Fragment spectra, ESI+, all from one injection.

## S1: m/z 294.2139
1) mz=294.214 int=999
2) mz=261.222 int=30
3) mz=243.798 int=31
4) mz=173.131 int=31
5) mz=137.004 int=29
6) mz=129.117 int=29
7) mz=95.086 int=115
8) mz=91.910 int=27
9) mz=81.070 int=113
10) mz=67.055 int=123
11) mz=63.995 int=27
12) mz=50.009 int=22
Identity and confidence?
Ion formula probably C18H29O3+. The selected precursor is its M+1 isotope peak. Estimated probability 0.73. Elutes at 7.0 min.

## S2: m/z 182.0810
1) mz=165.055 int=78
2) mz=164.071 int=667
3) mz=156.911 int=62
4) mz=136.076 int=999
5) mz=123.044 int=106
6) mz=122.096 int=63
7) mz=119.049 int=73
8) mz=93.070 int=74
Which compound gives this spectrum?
C9H12NO3+; most likely C9H11NO3 as [M+H]+. No structure assigned. This scan alone may not settle the call. Estimated probability 0.91. Elutes at 3.4 min.
Possible structures for C9H11NO3 [M+H]+ (probability): 0.10 3-Hydroxyphenylalanine, NC(Cc1cccc(O)c1)C(=O)O; 0.90 something else
Peaks: 165.055 C9H9O3+ (loss of NH3); 164.071 C9H10NO2+ (loss of H2O); 136.076 C8H10NO+ (loss of CH2O2); 123.044 C7H7O2+ (loss of C2H5NO); 119.049 C8H7O+ (loss of CH5NO2); 93.070 C7H9+ (loss of C2H3NO3)

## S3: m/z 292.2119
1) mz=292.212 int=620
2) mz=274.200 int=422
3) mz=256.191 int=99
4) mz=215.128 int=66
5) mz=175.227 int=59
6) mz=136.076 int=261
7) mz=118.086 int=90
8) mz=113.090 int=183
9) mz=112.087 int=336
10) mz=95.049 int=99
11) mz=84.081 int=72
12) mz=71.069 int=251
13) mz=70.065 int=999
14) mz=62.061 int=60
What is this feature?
C14H30NO5+; most likely C14H29NO5 as [M+H]+. No structure assigned. Estimated probability 0.87. Elutes at 2.3 min.
Peaks: 292.212 precursor; 274.200 C14H28NO4+ (loss of H2O); 256.191 C14H26NO3+ (loss of 2 H2O); 215.128 C11H19O4+ (loss of C3H11NO); 136.076 C8H10NO+; 118.086 C5H12NO2+; 95.049 C6H7O+; 84.081 C5H10N+; 70.065 C4H8N+; 62.061 C2H8NO+

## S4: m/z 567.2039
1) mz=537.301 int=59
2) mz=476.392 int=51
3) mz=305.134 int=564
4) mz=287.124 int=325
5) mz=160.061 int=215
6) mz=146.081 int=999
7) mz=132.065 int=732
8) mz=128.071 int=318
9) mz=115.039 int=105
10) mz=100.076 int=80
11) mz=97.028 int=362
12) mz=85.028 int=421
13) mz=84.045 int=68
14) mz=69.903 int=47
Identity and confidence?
Candidate ion formulas, none certain: C22H35N2O15+, score 0.38. Fragments with one fitting formula: 160.061 C6H10NO4+, 146.081 C6H12NO3+, 132.065 C5H10NO3+, 128.071 C6H10NO2+, 115.039 C5H7O3+, 100.076 C5H10NO+, 97.028 C5H5O2+, 85.028 C4H5O2+, 84.045 C4H6NO+. Elutes at 2.6 min.

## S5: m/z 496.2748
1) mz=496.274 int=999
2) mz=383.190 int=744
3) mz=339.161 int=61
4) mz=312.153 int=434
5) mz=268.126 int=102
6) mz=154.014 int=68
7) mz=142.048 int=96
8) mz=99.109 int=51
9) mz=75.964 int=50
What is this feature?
Ion formula probably C21H39N5NaO7+. This scan alone may not settle the call. Estimated probability 0.63. Elutes at 2.9 min.
Peaks: 496.274 precursor; 383.190 C15H28N4NaO6+; 154.014 C6H4NO4+; 142.048 C4H9NNaO3+

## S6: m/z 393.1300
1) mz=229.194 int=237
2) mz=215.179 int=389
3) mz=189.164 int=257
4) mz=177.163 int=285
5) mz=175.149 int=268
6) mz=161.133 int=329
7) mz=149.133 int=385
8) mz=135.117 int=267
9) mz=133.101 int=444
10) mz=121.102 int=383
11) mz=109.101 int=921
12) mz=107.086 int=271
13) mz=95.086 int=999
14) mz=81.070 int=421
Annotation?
Ion formula probably C21H22NaO6+. Estimated probability 0.55. Elutes at 7.9 min.
Peaks: 175.149 C13H19+; 161.133 C12H17+; 149.133 C11H17+; 135.117 C10H15+; 133.101 C10H13+; 121.102 C9H13+; 109.101 C8H13+; 107.086 C8H11+; 95.086 C7H11+; 81.070 C6H9+

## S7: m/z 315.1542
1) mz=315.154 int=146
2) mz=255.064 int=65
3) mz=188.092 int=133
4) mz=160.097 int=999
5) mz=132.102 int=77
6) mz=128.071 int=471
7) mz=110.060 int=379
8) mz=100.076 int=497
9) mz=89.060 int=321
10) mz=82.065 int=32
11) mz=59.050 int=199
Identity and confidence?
Candidate ion formulas, none certain: C14H23N2O6+, score 0.72. The first would be C14H22N2O6 as [M+H]+. Assuming C14H23N2O6+: fragment formulas: 188.092 C8H14NO4+, 160.097 C7H14NO3+, 132.102 C6H14NO2+, 128.071 C6H10NO2+, 110.060 C6H8NO+, 100.076 C5H10NO+, 89.060 C4H9O2+, 59.050 C3H7O+. Elutes at 3.2 min.

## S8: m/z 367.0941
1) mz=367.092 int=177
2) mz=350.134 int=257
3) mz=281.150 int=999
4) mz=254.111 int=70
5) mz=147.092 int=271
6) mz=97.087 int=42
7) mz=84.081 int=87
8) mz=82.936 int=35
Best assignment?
Fragments with one fitting formula: 147.092 C9H11N2+, 84.081 C5H10N+. Elutes at 2.2 min.

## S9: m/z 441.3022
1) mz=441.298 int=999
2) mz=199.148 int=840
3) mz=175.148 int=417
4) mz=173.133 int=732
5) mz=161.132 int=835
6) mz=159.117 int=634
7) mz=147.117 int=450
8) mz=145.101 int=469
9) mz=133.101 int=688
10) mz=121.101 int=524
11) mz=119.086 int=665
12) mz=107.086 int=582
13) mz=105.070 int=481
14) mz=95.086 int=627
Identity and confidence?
Candidate ion formulas, none certain: C25H45O4S+, score 0.35. Fragments with one fitting formula: 173.133 C13H17+, 161.132 C12H17+, 159.117 C12H15+, 147.117 C11H15+, 145.101 C11H13+, 133.101 C10H13+, 121.101 C9H13+, 119.086 C9H11+, 107.086 C8H11+, 105.070 C8H9+, 95.086 C7H11+. Elutes at 4.5 min.

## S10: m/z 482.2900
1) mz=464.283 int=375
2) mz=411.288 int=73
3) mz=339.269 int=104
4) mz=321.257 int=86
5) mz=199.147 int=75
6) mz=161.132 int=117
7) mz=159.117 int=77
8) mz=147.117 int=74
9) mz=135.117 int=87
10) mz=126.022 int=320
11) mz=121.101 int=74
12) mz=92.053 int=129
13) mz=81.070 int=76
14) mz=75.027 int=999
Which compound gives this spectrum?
Fragments with one fitting formula: 161.132 C12H17+, 159.117 C12H15+, 147.117 C11H15+, 135.117 C10H15+, 121.101 C9H13+, 81.070 C6H9+. Elutes at 4.6 min.

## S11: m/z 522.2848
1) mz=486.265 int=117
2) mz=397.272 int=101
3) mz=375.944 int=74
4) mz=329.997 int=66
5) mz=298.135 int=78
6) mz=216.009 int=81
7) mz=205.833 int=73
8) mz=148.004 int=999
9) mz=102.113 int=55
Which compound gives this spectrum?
C26H45NNaO6S+; most likely C26H45NO6S as [M+Na]+. No structure assigned. Estimated probability 0.95. Elutes at 4.7 min.
Possible structures for C26H45NO6S [M+Na]+ (probability): 0.30 Taurodeoxycholic acid, CC(CCC(=O)NCCS(=O)(=O)O)C1CCC2C3CCC4CC(O)CCC4(C)C3CC(O)C12C; 0.07 CC(CCC(=O)NCCS(=O)(=O)O)C1CCC2C1C(C)CC1C2C(O)CC2CC(O)CCC21C; 0.63 something else
Peaks: 397.272 C24H38NaO3+

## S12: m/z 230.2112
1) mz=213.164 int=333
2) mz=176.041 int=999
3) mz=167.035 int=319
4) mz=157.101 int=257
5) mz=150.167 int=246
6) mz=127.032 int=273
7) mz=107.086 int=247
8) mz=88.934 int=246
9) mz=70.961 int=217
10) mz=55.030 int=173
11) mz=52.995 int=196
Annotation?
Not annotated. Elutes at 4.4 min.

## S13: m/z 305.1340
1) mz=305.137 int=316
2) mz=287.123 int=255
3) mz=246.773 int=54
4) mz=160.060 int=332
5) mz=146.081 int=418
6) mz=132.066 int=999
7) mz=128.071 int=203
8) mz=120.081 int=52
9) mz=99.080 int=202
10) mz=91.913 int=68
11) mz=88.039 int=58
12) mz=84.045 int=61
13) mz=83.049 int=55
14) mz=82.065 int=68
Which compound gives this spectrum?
C12H21N2O7+; most likely C12H20N2O7 as [M+H]+. No structure assigned. Estimated probability 0.84. Elutes at 2.5 min.
Peaks: 305.137 precursor; 287.123 C12H19N2O6+ (loss of H2O); 160.060 C6H10NO4+; 146.081 C6H12NO3+; 132.066 C5H10NO3+; 128.071 C6H10NO2+; 120.081 C8H10N+; 99.080 C6H11O+; 88.039 C3H6NO2+; 84.045 C4H6NO+; 83.049 C5H7O+; 82.065 C5H8N+

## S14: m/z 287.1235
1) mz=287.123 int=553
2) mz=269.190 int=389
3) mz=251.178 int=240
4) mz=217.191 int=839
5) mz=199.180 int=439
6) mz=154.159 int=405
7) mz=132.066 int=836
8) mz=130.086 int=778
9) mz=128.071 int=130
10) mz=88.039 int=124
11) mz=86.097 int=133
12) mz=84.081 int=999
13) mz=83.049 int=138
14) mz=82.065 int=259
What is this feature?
Ion formula probably C12H19N2O6+. Estimated probability 0.52. Elutes at 2.6 min.
Peaks: 287.123 precursor; 132.066 C5H10NO3+; 130.086 C6H12NO2+; 128.071 C6H10NO2+; 88.039 C3H6NO2+; 86.097 C5H12N+; 84.081 C5H10N+; 83.049 C5H7O+; 82.065 C5H8N+

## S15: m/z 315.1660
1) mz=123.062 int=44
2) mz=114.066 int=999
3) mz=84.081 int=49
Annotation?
C13H23N4O5+; most likely C13H22N4O5 as [M+H]+. No structure assigned. This scan alone may not settle the call. Estimated probability 0.80. Elutes at 2.2 min.
Peaks: 114.066 C4H8N3O+; 84.081 C5H10N+

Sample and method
Source: Mus musculus
Acquired on: Q Exactive
Study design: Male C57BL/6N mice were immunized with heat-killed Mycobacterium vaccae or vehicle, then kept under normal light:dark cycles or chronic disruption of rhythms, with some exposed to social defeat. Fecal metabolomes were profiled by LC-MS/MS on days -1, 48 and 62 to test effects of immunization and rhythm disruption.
This injection: latitude and longitude as deposited: 40.10 N, 107.25 W; material: feces; treatment: vehicle (borate-buffered saline); method: C18 reverse phase, positive mode, Q Exactive; social defeat: SD; strain: C57BL/6N; setting: chronic disruption of rhythms; time: day 48
Title: ONR Primary - Stool
